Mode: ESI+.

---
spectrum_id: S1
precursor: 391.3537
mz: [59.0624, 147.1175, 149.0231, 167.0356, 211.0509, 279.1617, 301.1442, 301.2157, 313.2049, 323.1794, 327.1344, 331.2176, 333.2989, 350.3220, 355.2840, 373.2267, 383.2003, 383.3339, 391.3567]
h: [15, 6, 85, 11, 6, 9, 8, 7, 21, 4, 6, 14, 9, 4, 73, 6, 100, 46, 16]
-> Composition C21H47N2O4+; not identified further. Another ion of the same compound would help confirm this. Much of the strong signal is not assigned to this ion. Retention time: 2.3 min.

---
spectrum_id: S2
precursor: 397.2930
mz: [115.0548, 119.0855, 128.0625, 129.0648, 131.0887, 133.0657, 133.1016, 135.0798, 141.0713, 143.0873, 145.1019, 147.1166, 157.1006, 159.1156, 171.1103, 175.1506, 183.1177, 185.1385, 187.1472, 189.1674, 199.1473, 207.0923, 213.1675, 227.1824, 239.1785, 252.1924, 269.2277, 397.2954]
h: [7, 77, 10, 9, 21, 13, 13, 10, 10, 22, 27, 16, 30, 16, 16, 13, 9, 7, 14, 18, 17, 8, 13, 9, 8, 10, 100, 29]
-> By mass alone: 157.1006 C12H13+, 147.1166 C11H15+, 145.1019 C11H13+, 133.1016 C10H13+, 119.0855 C9H11+, 115.0548 C9H7+. No confident formula. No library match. Retention time: 2.5 min.

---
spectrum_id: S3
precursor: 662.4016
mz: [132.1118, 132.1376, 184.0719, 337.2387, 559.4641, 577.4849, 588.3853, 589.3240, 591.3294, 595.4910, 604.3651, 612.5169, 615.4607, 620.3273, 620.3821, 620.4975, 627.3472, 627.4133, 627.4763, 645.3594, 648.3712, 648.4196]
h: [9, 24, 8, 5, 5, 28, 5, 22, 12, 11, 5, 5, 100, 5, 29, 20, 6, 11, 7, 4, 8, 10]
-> By mass alone: 132.1376 C7H18NO+, 132.1118 C5H14N3O+. No confident formula. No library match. Retention time: 2.2 min.

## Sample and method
Method: QTOF positive mode
Run type: pooled QC
Data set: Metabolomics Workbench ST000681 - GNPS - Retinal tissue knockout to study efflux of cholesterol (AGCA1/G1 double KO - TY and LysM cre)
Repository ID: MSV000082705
